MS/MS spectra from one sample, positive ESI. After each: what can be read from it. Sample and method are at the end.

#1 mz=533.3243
126.0205 [100],
127.0214 [15],
128.0182 [21] CH6NO6+,
135.1149 [17],
159.1161 [35] C12H15+,
175.1506 [12] C10H23S+,
177.0553 [12] C10H9O3+,
183.1063 [12],
185.1326 [19] C14H17+,
197.1336 [15] C15H17+,
199.1482 [26] C15H19+,
201.1617 [14],
208.0614 [51] C10H10NO4+,
211.1486 [20] C16H19+,
213.1657 [25],
225.1684 [13] C14H25S+,
227.1411 [20],
227.1794 [16] C17H23+,
243.1342 [16] C11H19N2O4+,
253.1983 [19] C16H29S+,
255.2114 [12] C19H27+,
307.2385 [18] C18H31N2O2+,
317.2240 [14] C16H33N2O2S+,
319.2404 [13],
335.2353 [42],
336.2415 [16],
337.2508 [68],
355.2610 [55],
460.2592 [30] C22H40N2O6S+•,
461.2609 [12],
462.2636 [65],
463.2749 [16],
478.2623 [52],
479.2629 [13],
480.2780 [29] C26H42NO5S+ (2 H2O + NH3 lost),
482.2784 [12] C25H42N2O5S+•
Assignment: Tentatively Taurocholic acid, CC(CCC(=O)NCCS(=O)(=O)O)C1CCC2C3C(O)CC4CC(O)CCC4(C)C3CC(O)C12C or a related isomer (C26H45NO7S, [M+NH4]+). Estimated probability 0.60. Elutes at 4.3 min.
Candidates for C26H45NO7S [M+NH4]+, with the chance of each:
CC(CCC(=O)O)C1CCC2C3C(O)CC4CC(NCCS(=O)(=O)O)CCC4(C)C3CC(O)C12C 0.10
CC(CCC(=O)NCCS(=O)(=O)O)C1CCC2C3(O)CCC4CC(O)CCC4(C)C3CC(O)C12C 0.08
taurohyocholic acid, CC(CCC(=O)NCCS(=O)(=O)O)C1CCC2C3C(O)C(O)C4CC(O)CCC4(C)C3CCC12C 0.08
Taurocholic acid, CC(CCC(=O)NCCS(=O)(=O)O)C1CCC2C3C(O)CC4CC(O)CCC4(C)C3CC(O)C12C 0.05
other 0.69

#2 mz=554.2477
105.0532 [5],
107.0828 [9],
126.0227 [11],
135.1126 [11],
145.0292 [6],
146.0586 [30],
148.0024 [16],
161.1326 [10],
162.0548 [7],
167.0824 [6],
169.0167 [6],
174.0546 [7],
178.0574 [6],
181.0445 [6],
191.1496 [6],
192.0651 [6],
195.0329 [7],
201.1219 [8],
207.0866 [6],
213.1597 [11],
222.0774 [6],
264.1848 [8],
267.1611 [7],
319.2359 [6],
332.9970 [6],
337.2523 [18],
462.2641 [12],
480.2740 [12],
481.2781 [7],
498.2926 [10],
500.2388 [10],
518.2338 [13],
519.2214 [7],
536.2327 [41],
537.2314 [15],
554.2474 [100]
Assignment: Low-mass fragments fit 161.1326 C12H17+, 135.1126 C5H15N2O2+. Elutes at 4.3 min.

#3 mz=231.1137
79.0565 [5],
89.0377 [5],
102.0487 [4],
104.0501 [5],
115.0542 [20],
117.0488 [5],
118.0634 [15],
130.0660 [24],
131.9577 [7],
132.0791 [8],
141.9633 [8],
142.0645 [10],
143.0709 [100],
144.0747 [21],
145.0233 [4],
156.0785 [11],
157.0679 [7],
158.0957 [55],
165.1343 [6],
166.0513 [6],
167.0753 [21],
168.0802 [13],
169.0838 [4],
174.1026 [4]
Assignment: Composition C13H15N2O2+; not identified further. This scan alone may not settle the call. Much of the strong signal is not assigned to this ion. Elutes at 3.0 min.

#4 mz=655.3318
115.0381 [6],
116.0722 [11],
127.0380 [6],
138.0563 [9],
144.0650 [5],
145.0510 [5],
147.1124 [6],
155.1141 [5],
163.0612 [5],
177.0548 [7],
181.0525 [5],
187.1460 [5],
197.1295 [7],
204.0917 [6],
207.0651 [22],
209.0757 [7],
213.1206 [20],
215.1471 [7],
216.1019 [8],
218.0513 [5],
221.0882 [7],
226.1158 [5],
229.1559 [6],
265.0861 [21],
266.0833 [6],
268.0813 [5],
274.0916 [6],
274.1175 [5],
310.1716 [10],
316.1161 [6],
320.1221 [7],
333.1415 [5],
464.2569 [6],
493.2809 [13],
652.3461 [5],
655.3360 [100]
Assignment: Neutral losses: C6H10O5 to 493.2809. Low-mass fragments fit 147.1124 C6H15N2O2+, 144.0650 C6H10NO3+. Elutes at 3.0 min.

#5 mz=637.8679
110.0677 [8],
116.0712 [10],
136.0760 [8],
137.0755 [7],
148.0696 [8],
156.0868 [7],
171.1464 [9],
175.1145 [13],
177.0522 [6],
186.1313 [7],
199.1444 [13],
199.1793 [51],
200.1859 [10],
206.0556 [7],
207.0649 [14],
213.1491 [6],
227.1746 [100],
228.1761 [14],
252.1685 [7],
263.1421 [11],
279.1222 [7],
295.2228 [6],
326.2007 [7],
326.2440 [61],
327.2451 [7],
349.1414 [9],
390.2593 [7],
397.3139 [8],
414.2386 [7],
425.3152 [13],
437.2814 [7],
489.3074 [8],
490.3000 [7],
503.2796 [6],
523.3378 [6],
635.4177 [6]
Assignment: Low-mass fragments fit 136.0760 C8H10NO+, 116.0712 C5H10NO2+. Elutes at 4.5 min.

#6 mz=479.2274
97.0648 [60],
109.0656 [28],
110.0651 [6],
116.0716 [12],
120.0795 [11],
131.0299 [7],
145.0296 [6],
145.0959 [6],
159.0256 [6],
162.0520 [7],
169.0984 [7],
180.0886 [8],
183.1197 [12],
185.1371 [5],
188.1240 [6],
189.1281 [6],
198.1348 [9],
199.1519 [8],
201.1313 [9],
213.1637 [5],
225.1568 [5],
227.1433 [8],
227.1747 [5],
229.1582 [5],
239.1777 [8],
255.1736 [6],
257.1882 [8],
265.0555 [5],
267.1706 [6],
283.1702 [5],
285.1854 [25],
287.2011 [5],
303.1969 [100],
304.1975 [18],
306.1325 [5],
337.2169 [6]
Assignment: Neutral losses: C6H8O6 to 303.1969. Low-mass fragments fit 116.0716 C5H10NO2+, 109.0656 C7H9O+. Elutes at 4.1 min.

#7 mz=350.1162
86.0943 [3],
87.0252 [7],
98.0640 [4],
110.0703 [11] C5H8N3+,
114.0367 [100] C5H8NS+,
115.0394 [13],
121.0627 [3],
132.0789 [11],
134.0988 [3],
136.0754 [4],
140.1119 [3],
142.0303 [4],
143.0394 [3],
145.0325 [6] C6H9O2S+,
145.0792 [5] C6H13N2S+,
146.0584 [6],
150.0901 [7],
151.1102 [3],
155.1191 [3],
156.0727 [4],
158.0829 [3],
160.0421 [94] C6H10NO2S+,
160.0917 [6],
161.0434 [6],
161.1100 [3],
163.0456 [5],
165.1483 [4],
167.0812 [3],
169.0635 [4],
177.0551 [7] C10H9O3+,
187.9917 [3],
188.0430 [5],
191.0867 [3],
195.0673 [3],
212.0494 [3],
229.1063 [3]
Assignment: Tentatively Ampicillin, CC1(C)SC2C(NC(=O)C(N)c3ccccc3)C(=O)N2C1C(=O)O or a related isomer (C16H19N3O4S, [M+H]+). Estimated probability 0.58. Elutes at 3.6 min.
Candidates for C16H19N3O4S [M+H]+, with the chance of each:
Ampicillin, CC1(C)SC2C(NC(=O)C(N)c3ccccc3)C(=O)N2C1C(=O)O 0.58
other 0.42

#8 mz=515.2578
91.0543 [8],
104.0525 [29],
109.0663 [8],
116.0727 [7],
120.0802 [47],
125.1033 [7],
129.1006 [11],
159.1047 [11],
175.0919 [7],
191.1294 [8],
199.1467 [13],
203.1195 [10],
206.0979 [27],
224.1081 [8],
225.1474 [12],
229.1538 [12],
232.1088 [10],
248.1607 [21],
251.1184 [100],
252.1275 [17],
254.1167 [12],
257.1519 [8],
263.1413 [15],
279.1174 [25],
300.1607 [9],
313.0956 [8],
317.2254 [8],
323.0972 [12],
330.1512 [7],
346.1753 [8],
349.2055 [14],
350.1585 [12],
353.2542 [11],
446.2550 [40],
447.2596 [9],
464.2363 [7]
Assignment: Low-mass fragments fit 120.0802 C8H10N+, 91.0543 C7H7+. Possible markers: 120.0802 (phenylalanine immonium). Elutes at 3.8 min.

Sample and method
Species: Mus musculus
Mass spectrometer: maXis
Preparation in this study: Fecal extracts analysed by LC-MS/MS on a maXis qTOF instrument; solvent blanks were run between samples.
Study design: Mouse fecal samples were collected longitudinally before and after antibiotic treatment, with mice gavaged with different bile acids. The design follows each mouse over time: pre-antibiotic, during treatment, and recovery.
This injection: treatment: antibiotics (ampicillin, vancomycin, neomycin, metronidazole) and bile acid gavage; material: feces; method: maXis qTOF, LC-MS/MS
Study: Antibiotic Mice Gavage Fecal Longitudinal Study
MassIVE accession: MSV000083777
